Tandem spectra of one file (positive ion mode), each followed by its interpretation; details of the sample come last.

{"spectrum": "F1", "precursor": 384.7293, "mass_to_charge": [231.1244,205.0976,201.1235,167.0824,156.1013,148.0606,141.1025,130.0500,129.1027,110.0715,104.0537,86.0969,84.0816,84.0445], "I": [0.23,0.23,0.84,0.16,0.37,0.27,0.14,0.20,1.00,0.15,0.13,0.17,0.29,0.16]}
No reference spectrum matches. No confident formula. By mass alone: 86.0969 C5H12N+, 84.0816 C5H10N+, 84.0445 C4H6NO+. Commonly read as 86.0969 (leucine or isoleucine immonium), 84.0816 (lysine or pipecolate immonium), 84.0445 (glutamate or glutamine fragment), though other structures fit. It comes off at 2.0 min.

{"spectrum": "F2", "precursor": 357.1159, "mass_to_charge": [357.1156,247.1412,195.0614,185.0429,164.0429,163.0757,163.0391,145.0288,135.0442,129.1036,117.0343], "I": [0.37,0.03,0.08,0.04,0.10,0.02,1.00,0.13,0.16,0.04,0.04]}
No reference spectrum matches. No confident formula. It comes off at 2.0 min.

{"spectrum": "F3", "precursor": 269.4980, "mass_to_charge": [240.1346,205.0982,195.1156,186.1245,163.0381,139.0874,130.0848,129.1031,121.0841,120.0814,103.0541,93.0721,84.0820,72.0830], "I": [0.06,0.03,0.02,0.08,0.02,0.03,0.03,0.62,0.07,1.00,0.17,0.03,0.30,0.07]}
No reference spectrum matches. No confident formula. It comes off at 2.1 min.

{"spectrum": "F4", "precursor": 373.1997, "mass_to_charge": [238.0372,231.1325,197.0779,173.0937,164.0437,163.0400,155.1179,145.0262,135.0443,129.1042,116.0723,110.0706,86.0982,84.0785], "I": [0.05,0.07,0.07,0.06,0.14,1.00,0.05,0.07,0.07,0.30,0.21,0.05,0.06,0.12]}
Tentative composition C22H29O5+. This spectrum alone may not be enough to confirm it. Estimated probability 0.58. It comes off at 2.3 min.
Annotated peaks: 135.0443 C8H7O2+ | 163.0400 C9H7O3+

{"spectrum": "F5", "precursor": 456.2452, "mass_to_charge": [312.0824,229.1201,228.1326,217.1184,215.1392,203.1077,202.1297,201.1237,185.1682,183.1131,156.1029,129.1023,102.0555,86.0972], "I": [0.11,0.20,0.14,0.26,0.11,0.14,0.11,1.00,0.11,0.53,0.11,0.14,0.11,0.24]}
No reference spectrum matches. No confident formula. By mass alone: 102.0555 C4H8NO2+, 86.0972 C5H12N+. Commonly read as 86.0972 (leucine or isoleucine immonium), though other structures fit. It comes off at 1.7 min.

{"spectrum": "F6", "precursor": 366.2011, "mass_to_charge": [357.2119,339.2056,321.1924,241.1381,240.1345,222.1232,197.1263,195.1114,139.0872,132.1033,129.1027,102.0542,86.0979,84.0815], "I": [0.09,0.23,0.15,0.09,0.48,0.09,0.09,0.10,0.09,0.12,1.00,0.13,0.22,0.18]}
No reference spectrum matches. No confident formula. By mass alone: 132.1033 C6H14NO2+, 102.0542 C4H8NO2+, 86.0979 C5H12N+, 84.0815 C5H10N+. Commonly read as 86.0979 (leucine or isoleucine immonium), 84.0815 (lysine or pipecolate immonium), though other structures fit. It comes off at 2.2 min.

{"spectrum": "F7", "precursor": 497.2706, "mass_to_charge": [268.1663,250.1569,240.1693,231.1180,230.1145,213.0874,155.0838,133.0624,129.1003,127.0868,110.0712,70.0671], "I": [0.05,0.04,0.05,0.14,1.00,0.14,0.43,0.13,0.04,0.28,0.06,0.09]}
Tentatively CCC(C)C(NC(=O)C1CCCN1C(=O)CN)C(=O)N1CCCC1C(=O)NC(CC(N)=O)C(=O)O or a related isomer (C22H36N6O7, [M+H]+). Class: Polypeptides. Estimated probability 0.52. It comes off at 2.3 min.
Annotated peaks: 110.0712 C5H8N3+ | 127.0868 C6H11N2O+ | 133.0624 C4H9N2O3+ | 230.1145 C9H16N3O4+ | 268.1663 C13H22N3O3+
Candidates for C22H36N6O7 [M+H]+, with the chance of each: CCC(C)C(NC(=O)C1CCCN1C(=O)CN)C(=O)N1CCCC1C(=O)NC(CC(N)=O)C(=O)O 30% | CC(C)CC(NC(=O)C1CCCN1C(=O)CN)C(=O)N1CCCC1C(=O)NC(CC(N)=O)C(=O)O (in silico) 10% | none of these 60%

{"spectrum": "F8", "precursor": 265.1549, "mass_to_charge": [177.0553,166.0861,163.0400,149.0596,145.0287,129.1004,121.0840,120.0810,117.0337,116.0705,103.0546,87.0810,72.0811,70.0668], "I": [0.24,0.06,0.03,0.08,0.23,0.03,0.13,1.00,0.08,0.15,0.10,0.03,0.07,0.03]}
C14H21N2O3+; most likely C14H20N2O3 as [M+H]+. No structure assigned. Estimated probability 0.78. It comes off at 2.1 min.
Annotated peaks: 72.0811 C4H10N+ loss of C10H11NO3 | 103.0546 C8H7+ loss of C6H14N2O3 | 116.0705 C5H10NO2+ loss of C9H11NO | 117.0337 C8H5O+ loss of C6H16N2O2 | 120.0810 C8H10N+ loss of C6H11NO3 | 145.0287 C9H5O2+ loss of C5H16N2O | 149.0596 C9H9O2+ loss of C5H12N2O | 166.0861 C9H12NO2+ loss of C5H9NO | 177.0553 C10H9O3+ loss of C4H12N2
Candidates for C14H20N2O3 [M+H]+, with the chance of each: Valylphenylalanine, CC(C)C(N)C(=O)NC(Cc1ccccc1)C(=O)O 28% | Feruloylputrescine, COc1cc(C=CC(=O)NCCCCN)ccc1O 11% | none of these 61%

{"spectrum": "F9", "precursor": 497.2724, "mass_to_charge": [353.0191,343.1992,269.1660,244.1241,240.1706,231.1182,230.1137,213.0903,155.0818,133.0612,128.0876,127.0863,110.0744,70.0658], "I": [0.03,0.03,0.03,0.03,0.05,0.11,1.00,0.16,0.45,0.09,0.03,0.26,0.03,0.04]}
Tentatively CCC(C)C(NC(=O)C1CCCN1C(=O)CN)C(=O)N1CCCC1C(=O)NC(CC(N)=O)C(=O)O or a related isomer (C22H36N6O7, [M+H]+). Class: Polypeptides. Estimated probability 0.52. It comes off at 2.4 min.
Annotated peaks: 127.0863 C6H11N2O+ | 133.0612 C4H9N2O3+ | 155.0818 C7H11N2O2+ | 230.1137 C9H16N3O4+ | 240.1706 C12H22N3O2+
Candidates for C22H36N6O7 [M+H]+, with the chance of each: CCC(C)C(NC(=O)C1CCCN1C(=O)CN)C(=O)N1CCCC1C(=O)NC(CC(N)=O)C(=O)O 30% | CC(C)CC(NC(=O)C1CCCN1C(=O)CN)C(=O)N1CCCC1C(=O)NC(CC(N)=O)C(=O)O (in silico) 10% | none of these 60%

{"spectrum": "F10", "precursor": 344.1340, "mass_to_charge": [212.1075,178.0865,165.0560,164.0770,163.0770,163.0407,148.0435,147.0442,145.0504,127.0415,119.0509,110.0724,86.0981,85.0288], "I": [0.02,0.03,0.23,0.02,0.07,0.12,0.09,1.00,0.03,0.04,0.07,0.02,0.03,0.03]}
Tentatively Coumaroyl Hexoside, O=C(C=Cc1ccc(O)cc1)OC1OC(CO)C(O)C(O)C1O or a related isomer (C15H18O8, [M+NH4]+). Class: Cinnamic acids and derivatives. Estimated probability 0.56. It comes off at 1.8 min.
Annotated peaks: 119.0509 C8H7O+ | 147.0442 C9H7O2+ loss of C6H15NO6 | 163.0407 C9H7O3+ loss of C6H15NO5 | 163.0770 C10H11O2+ loss of C5H11NO6 | 165.0560 C9H9O3+ loss of C6H13NO5
Candidates for C15H18O8 [M+NH4]+, with the chance of each: Coumaroyl Hexoside, O=C(C=Cc1ccc(O)cc1)OC1OC(CO)C(O)C(O)C1O 56% | O=C(C=Cc1ccccc1O)OC1OC(CO)C(O)C(O)C1O 5% | O=C(C=Cc1ccc(O)cc1)OCC1OC(O)C(O)C(O)C1O 4% | O=C(O)C=Cc1ccc(OC2OC(CO)C(O)C(O)C2O)cc1 4% | none of these 31%

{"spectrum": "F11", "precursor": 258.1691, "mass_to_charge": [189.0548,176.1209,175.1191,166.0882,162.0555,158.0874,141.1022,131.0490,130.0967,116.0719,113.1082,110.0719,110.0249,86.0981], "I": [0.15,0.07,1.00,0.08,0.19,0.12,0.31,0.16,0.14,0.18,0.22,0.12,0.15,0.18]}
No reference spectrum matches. No confident formula. By mass alone: 116.0719 C5H10NO2+, 113.1082 C6H13N2+, 86.0981 C5H12N+. Commonly read as 86.0981 (leucine or isoleucine immonium), though other structures fit. It comes off at 1.9 min.

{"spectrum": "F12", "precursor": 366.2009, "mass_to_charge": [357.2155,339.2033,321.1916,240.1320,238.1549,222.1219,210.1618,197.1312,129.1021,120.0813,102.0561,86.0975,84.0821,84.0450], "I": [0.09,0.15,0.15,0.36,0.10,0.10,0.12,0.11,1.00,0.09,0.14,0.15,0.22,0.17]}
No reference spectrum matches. No confident formula. By mass alone: 120.0813 C8H10N+, 102.0561 C4H8NO2+, 86.0975 C5H12N+, 84.0821 C5H10N+, 84.0450 C4H6NO+. Commonly read as 86.0975 (leucine or isoleucine immonium), 84.0821 (lysine or pipecolate immonium), 84.0450 (glutamate or glutamine fragment), though other structures fit. It comes off at 2.1 min.

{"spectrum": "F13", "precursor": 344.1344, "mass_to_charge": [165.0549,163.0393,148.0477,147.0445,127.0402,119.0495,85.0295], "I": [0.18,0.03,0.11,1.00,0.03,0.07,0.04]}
Tentatively Coumaroyl Hexoside, O=C(C=Cc1ccc(O)cc1)OC1OC(CO)C(O)C(O)C1O or a related isomer (C15H18O8, [M+NH4]+). Estimated probability 0.57. It comes off at 1.9 min.
Annotated peaks: 119.0495 C8H7O+ | 147.0445 C9H7O2+ loss of C6H15NO6 | 165.0549 C9H9O3+ loss of C6H13NO5
Candidates for C15H18O8 [M+NH4]+, with the chance of each: Coumaroyl Hexoside, O=C(C=Cc1ccc(O)cc1)OC1OC(CO)C(O)C(O)C1O 57% | O=C(C=Cc1ccccc1O)OC1OC(CO)C(O)C(O)C1O 5% | O=C(C=Cc1ccc(O)cc1)OCC1OC(O)C(O)C(O)C1O 4% | O=C(O)C=Cc1ccc(OC2OC(CO)C(O)C(O)C2O)cc1 4% | none of these 30%

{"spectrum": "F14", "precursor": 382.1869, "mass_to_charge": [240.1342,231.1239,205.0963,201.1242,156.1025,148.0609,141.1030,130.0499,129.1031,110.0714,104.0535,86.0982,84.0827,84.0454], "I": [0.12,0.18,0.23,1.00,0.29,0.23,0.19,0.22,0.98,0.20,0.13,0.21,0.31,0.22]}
Tentative composition C17H29NNaO7+. This ion alone may not settle the call. Estimated probability 0.54. It comes off at 2.0 min.
Annotated peaks: 84.0454 C4H6NO+ | 86.0982 C5H12N+ | 130.0499 C5H8NO3+ | 148.0609 C5H10NO4+ | 156.1025 C8H14NO2+ | 201.1242 C12H18NaO+ loss of C5H11NO6 | 231.1239 C11H19O5+ loss of C6H10NNaO2

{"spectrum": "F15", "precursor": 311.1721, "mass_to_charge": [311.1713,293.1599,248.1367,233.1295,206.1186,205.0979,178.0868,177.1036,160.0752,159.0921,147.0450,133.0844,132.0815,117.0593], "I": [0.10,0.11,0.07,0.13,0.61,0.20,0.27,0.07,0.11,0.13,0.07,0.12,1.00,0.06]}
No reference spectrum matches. Ranked ion formulas (unconfirmed): C14H23N4O4+ (score 0.42, explains 86%). Precursor loses H2O to 293.1599. By mass alone: 132.0815 C9H10N+. It comes off at 2.0 min.

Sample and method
Source given for the study: food metagenome
Acquired on: maXis
Preparation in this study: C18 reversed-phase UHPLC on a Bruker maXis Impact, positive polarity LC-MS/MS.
Material: home made stuffed peppers (cumin, salt, pepper, creamcheese, chedar cheese, mozerella cheese, bacon, jalipino peppers)
Setting: food
Method: maXis Impact C18 RP-UHPLC positive mode
Dataset: GFOP CMI workshop test data
Keywords: CMI workshop
